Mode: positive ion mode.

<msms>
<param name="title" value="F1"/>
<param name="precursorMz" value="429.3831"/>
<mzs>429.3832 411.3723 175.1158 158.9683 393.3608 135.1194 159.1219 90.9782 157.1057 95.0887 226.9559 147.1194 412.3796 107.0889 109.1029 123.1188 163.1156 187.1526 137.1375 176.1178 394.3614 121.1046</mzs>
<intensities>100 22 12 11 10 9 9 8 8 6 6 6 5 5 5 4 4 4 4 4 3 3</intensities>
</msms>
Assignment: Precursor loses H2O to 411.3723, 2 H2O to 393.3608. Retention 9.4 min.

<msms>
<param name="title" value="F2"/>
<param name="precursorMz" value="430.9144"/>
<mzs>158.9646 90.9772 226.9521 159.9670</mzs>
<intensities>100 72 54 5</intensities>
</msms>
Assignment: Likely salt cluster ion: C6H6O12Na7+. Estimated probability 0.84. Retention 12.2 min.

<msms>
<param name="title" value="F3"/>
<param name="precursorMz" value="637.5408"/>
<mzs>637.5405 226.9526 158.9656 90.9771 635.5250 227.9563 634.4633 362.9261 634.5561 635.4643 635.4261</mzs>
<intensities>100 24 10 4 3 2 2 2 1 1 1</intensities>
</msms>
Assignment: Likely inorganic or metal-containing ion. Estimated probability 0.80. Retention 11.9 min.

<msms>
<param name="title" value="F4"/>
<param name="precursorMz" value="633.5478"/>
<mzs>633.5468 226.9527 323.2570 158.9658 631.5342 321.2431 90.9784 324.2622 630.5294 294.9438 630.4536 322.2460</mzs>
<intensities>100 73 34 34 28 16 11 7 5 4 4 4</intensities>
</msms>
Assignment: Likely inorganic or metal-containing ion. Estimated probability 0.80. Retention 11.7 min.

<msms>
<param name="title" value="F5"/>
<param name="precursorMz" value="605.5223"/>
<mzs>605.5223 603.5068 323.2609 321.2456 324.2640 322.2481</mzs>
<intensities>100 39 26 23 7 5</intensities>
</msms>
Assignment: Formula candidates: C37H69N2O4+ (score 0.14, explains 66%). Retention 10.5 min.

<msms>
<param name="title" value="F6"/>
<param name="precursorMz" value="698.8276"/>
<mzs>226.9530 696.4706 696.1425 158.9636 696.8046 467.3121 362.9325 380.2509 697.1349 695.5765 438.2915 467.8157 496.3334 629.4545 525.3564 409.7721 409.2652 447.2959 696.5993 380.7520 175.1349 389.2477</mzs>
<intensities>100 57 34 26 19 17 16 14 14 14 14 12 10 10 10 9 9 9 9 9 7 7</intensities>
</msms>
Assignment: Likely inorganic or metal-containing ion. A better scan would help confirm this. Estimated probability 0.64. Retention 11.9 min.

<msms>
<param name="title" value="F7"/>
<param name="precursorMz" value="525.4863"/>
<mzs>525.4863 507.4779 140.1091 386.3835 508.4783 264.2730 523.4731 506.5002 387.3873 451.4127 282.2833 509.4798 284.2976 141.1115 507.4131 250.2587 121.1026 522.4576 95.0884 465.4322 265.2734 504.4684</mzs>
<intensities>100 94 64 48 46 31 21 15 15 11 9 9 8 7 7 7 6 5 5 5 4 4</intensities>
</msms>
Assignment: Tentative composition C33H65O4+. Another ion of the same compound would help confirm this. Retention 10.5 min.

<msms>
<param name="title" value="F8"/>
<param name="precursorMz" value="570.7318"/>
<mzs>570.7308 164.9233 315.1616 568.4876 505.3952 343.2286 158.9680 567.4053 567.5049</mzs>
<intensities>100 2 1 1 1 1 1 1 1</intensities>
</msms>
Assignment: Likely inorganic or metal-containing ion. A better scan would help confirm this. Estimated probability 0.64. Retention 10.0 min.

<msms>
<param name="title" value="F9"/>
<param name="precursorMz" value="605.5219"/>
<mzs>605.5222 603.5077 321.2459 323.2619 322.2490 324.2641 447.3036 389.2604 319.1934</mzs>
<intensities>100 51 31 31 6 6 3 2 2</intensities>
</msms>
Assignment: Formula candidates: C37H69N2O4+ (score 0.13, explains 68%). Retention 10.5 min.

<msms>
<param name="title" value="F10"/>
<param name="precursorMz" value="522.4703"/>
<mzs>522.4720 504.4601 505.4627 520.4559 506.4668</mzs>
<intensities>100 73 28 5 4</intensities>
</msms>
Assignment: Precursor loses H2O to 504.4601. Formula candidates: C36H60NO+ (score 0.50, explains 62%). Retention 11.6 min.

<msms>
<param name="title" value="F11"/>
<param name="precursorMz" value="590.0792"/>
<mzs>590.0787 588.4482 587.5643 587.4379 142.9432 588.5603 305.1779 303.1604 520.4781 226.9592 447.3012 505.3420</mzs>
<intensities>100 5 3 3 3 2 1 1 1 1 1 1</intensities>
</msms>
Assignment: Likely inorganic or metal-containing ion. A better scan would help confirm this. Estimated probability 0.78. Retention 10.2 min.

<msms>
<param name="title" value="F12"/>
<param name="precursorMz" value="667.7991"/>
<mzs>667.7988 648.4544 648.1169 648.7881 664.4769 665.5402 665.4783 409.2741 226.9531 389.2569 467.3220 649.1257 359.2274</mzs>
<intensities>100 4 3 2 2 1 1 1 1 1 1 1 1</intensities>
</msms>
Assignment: Likely inorganic or metal-containing ion. A better scan would help confirm this. Estimated probability 0.50. Retention 11.2 min.

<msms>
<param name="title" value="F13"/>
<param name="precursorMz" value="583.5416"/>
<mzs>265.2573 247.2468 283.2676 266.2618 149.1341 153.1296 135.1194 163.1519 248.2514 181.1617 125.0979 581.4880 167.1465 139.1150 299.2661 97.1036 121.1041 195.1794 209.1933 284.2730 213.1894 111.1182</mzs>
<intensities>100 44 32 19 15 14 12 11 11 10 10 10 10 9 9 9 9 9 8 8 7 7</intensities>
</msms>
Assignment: By mass alone: 111.1182 C8H15+. Retention 10.5 min.

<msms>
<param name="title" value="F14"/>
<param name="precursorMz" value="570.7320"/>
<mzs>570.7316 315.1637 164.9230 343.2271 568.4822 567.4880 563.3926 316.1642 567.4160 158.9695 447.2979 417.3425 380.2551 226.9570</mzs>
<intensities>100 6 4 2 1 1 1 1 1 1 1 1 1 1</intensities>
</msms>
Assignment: Likely inorganic or metal-containing ion. A better scan would help confirm this. Estimated probability 0.52. Retention 10.0 min.

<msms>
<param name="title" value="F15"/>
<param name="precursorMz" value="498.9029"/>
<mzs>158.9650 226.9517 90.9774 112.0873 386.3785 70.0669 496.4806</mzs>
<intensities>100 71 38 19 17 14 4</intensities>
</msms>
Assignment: Likely inorganic or metal-containing ion. Estimated probability 0.80. Retention 12.1 min.

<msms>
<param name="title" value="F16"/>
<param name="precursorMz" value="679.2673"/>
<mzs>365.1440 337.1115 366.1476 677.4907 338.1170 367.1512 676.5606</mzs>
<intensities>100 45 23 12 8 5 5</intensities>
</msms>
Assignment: Formula candidates: C30H48O15P+ (score 0.11, explains 68%). Retention 9.6 min.

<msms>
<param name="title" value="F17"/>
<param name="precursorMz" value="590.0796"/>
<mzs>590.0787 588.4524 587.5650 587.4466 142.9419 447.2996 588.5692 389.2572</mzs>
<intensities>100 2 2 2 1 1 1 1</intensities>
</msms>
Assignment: Likely inorganic or metal-containing ion. A better scan would help confirm this. Estimated probability 0.78. Retention 10.2 min.

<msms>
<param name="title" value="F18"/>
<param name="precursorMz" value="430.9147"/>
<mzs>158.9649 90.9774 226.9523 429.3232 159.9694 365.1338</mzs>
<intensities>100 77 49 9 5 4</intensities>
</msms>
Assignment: Likely salt cluster ion: C6H6O12Na7+. Estimated probability 0.84. Retention 12.1 min.

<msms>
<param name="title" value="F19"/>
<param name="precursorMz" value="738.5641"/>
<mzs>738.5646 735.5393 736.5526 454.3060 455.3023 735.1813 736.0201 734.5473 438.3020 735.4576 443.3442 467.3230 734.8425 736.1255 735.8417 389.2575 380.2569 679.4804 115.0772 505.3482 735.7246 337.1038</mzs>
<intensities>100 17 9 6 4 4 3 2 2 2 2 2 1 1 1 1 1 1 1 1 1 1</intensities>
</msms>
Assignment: Formula candidates: C46H76NO6+ (score 0.14, explains 58%). Retention 9.8 min.

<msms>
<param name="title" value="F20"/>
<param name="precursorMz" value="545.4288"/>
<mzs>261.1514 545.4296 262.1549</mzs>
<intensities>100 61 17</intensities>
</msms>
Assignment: Formula candidates: C33H57N2O4+ (score 0.08, explains 56%). Retention 9.9 min.

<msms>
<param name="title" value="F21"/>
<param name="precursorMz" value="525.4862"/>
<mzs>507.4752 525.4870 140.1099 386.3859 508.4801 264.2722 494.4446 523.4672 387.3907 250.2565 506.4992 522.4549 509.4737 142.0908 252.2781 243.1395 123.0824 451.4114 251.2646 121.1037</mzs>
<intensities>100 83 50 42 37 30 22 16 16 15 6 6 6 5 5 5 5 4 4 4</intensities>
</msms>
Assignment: Precursor loses H2O to 507.4752, CH5N to 494.4446. Retention 10.5 min.

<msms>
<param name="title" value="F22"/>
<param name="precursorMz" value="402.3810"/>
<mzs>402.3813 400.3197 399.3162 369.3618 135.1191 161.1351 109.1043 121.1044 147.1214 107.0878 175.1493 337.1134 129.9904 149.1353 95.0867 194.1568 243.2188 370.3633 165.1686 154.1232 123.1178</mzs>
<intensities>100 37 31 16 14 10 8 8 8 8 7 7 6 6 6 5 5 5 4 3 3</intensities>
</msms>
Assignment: By mass alone: 123.1178 C9H15+, 95.0867 C7H11+. Retention 10.3 min.

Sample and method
Sample origin: Homo sapiens
MS platform: impact
Preparation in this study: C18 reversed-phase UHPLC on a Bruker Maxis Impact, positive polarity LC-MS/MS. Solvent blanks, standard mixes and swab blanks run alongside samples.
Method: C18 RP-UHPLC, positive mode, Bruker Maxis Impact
Material: Urine
Study: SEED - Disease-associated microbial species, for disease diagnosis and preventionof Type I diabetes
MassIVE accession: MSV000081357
